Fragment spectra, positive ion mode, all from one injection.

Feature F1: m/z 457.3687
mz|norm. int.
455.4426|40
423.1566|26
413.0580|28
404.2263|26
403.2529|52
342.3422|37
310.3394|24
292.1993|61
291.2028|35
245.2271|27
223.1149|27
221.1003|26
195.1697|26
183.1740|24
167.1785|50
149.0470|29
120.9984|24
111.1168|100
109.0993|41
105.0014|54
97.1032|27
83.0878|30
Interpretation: By mass alone: 167.1785 C12H23+, 111.1168 C8H15+. Retention time: 521 s.

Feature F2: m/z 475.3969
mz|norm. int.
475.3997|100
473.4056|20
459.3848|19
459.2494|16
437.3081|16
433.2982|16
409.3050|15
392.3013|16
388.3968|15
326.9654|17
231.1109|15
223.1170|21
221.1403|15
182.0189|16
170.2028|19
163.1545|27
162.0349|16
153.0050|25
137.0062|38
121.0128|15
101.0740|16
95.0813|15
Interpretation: By mass alone: 163.1545 C6H19N4O+. Retention time: 523 s.

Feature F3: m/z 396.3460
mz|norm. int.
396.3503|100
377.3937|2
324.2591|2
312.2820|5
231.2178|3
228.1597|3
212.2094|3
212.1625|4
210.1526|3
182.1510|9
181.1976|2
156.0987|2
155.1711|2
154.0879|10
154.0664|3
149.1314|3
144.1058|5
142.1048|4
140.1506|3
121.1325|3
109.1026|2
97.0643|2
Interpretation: Unknown. Retention time: 523 s.

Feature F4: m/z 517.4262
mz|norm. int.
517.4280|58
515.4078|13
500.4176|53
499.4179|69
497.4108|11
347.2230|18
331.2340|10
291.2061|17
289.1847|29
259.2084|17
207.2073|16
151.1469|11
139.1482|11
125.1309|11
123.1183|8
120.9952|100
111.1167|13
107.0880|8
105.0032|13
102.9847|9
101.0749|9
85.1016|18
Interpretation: Tentative composition C33H57O4+. Retention time: 523 s.

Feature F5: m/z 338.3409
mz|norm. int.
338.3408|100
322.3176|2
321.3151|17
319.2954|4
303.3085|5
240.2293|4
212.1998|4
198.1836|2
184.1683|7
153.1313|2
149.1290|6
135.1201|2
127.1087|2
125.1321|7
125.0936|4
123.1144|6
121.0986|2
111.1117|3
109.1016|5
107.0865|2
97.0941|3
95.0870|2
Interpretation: Likely the lipid FA 22:1 amide (C22H43NO, [M+H]+). Retention time: 526 s.

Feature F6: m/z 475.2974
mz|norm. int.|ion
475.2968|71|precursor
461.2678|3|
460.2569|4|
421.2405|9|
420.2390|13|
419.2350|75|C24H36O4P+ (loss of C4H8)
391.3069|2|
364.1734|28|
363.1705|100|C20H28O4P+
308.1107|16|
307.1095|99|C16H20O4P+
253.0419|2|
252.0509|14|
251.0470|89|C12H12O4P+
175.0103|3|
121.0154|3|
Interpretation: C28H44O4P+; most likely C28H43O4P as [M+H]+. No structure assigned. Likely class: Organic phosphoric acids and derivatives. Retention time: 526 s.
Structure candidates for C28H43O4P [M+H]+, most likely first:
- bis(2,4-ditert-butylphenyl) hydrogen phosphate, CC(C)(C)c1ccc(OP(=O)(O)Oc2ccc(C(C)(C)C)cc2C(C)(C)C)c(C(C)(C)C)c1 (0.30)
- bis(2,6-ditert-butylphenyl) hydrogen phosphate, CC(C)(C)c1cccc(C(C)(C)C)c1OP(=O)(O)Oc1c(C(C)(C)C)cccc1C(C)(C)C (0.07)
- CC(C)(C)CC(C)(C)c1ccc(OP(=O)(O)Oc2ccc(C(C)(C)CC(C)(C)C)cc2)cc1 (0.04)
- bis(3,5-ditert-butylphenyl) hydrogen phosphate, CC(C)(C)c1cc(OP(=O)(O)Oc2cc(C(C)(C)C)cc(C(C)(C)C)c2)cc(C(C)(C)C)c1 (0.03)
- none of these (0.56)

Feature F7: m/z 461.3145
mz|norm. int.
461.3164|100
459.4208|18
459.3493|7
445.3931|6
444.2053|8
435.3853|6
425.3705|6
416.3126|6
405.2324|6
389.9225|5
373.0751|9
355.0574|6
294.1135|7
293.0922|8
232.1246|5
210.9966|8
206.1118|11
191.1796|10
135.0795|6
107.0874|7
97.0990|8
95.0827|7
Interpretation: Composition C26H47NaO3P+; not identified further. This ion alone may not settle the call. Retention time: 527 s.

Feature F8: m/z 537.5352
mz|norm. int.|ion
537.5349|68|precursor
300.3109|8|
299.3053|18|C18H39N2O+
283.2807|21|
282.2777|100|C18H36NO+
281.2946|19|C18H37N2+
254.2462|3|
Interpretation: [M+H]+ of C34H68N2O2; a weak lead is N-[2-(hexadecanoylamino)ethyl]hexadecanamide, CCCCCCCCCCCCCCCC(=O)NCCNC(=O)CCCCCCCCCCCCCCC or something close to it. Retention time: 530 s.
Structure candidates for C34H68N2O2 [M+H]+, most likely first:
- N-[2-(hexadecanoylamino)ethyl]hexadecanamide, CCCCCCCCCCCCCCCC(=O)NCCNC(=O)CCCCCCCCCCCCCCC (0.68)
- none of these (0.32)

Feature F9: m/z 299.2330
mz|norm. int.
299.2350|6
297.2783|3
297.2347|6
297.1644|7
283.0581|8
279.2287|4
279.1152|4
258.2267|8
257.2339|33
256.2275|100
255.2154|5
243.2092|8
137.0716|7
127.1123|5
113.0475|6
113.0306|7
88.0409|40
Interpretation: Precursor loses HNCO to 256.2275. By mass alone: 127.1123 C8H15O+. Retention time: 530 s.

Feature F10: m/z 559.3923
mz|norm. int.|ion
559.3849|14|precursor
557.4118|11|
556.4050|13|
504.3333|21|
503.3296|100|C30H48O4P+ (loss of C4H8)
447.2598|38|
447.2014|10|
391.2022|45|C22H32O4P+
335.1412|16|C18H24O4P+
317.1265|13|
300.2420|13|
299.2348|56|C21H31O+
279.0780|27|C14H16O4P+
269.1452|11|
261.0662|24|C14H14O3P+
256.2280|57|
194.9902|12|
193.1605|11|
138.1375|12|
113.0344|17|
106.0062|12|
88.0376|12|
Interpretation: Tentative composition C34H56O4P+. Retention time: 531 s.

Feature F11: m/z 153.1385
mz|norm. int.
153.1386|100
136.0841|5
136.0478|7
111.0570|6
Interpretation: Tentative composition C9H17N2+. Retention time: 532 s.

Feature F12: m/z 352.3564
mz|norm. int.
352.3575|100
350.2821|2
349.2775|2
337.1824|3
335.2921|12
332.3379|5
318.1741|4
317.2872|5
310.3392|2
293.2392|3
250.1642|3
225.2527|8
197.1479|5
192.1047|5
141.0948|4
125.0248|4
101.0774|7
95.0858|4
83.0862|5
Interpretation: By mass alone: 95.0858 C7H11+, 83.0862 C6H11+. Retention time: 533 s.

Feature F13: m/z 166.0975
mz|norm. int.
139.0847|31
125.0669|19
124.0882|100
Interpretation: C8H12N3O+; most likely C8H11N3O as [M+H]+. No structure assigned. Retention time: 535 s.

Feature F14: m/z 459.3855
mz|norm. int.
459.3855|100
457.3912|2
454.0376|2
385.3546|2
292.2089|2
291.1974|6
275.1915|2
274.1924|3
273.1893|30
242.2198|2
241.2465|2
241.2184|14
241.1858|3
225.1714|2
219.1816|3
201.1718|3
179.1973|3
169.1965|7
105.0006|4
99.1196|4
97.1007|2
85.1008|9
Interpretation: By mass alone: 97.1007 C7H13+, 85.1008 C6H13+. Retention time: 541 s.

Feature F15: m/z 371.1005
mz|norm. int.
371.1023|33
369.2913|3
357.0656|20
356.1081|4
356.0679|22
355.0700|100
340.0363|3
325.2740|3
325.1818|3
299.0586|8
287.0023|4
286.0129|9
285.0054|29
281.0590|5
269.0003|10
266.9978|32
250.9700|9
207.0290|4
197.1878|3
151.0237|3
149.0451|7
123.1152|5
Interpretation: Likely siloxane background ion. A better scan would help confirm this. Retention time: 542 s.

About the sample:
Organism or sample type: Homo sapiens
MS platform: maXis
Study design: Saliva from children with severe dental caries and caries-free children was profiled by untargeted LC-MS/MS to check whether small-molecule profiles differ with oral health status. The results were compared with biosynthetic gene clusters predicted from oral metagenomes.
Clinical group: severe dental caries
Dentition stage: Mixed
Method: C18 reverse phase, ESI positive, maXis
Extract: methanol-water (4:1)
Material: saliva
Project: Children Saliva
Keywords: Saliva Childhood Caries Health
